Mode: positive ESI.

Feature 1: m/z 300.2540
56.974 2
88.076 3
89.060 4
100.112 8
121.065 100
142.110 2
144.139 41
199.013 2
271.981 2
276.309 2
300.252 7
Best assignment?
Small ions: 144.139 C8H18NO+, 100.112 C6H14N+. No formula scored well. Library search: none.

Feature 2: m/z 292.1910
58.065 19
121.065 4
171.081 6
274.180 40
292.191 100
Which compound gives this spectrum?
Tentative composition C17H26NO3+. Estimated probability 0.64.
Candidates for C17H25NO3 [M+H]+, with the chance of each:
COC(=O)C(c1ccccc1)C1(O)CC(C)N(C)CC1C 0.12
something else 0.88
Peak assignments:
58.065 C3H8N+
121.065 C8H9O+ (C9H17NO2 lost)
274.180 C17H24NO2+ (H2O lost)
292.191 C17H26NO3+ precursor

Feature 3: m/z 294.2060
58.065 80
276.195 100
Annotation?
Ion C17H28NO3+, likely [M+H]+ of C17H27NO3; structure open. Estimated probability 0.86.
Candidates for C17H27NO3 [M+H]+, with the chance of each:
CC1=C2CCC(C)(O)C2C2OC(=O)C(CN(C)C)C2CC1 0.18
C=C1C(O)CCC2(C)CC3OC(=O)C(CN(C)C)C3CC12 0.04
CC1=CCC(O)C2(C)CCC3C(CN(C)C)C(=O)OC3C12 0.04
something else 0.74
Peak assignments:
58.065 C3H8N+
276.195 C17H26NO2+ (H2O lost)

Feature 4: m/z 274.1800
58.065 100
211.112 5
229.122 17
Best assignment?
Ion formula C17H24NO2+; adduct and structure open. Likely class: Phenol ethers. Estimated probability 0.99.
Peak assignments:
58.065 C3H8N+
211.112 C15H15O+ (C2H9NO lost)
229.122 C15H17O2+ (C2H7N lost)
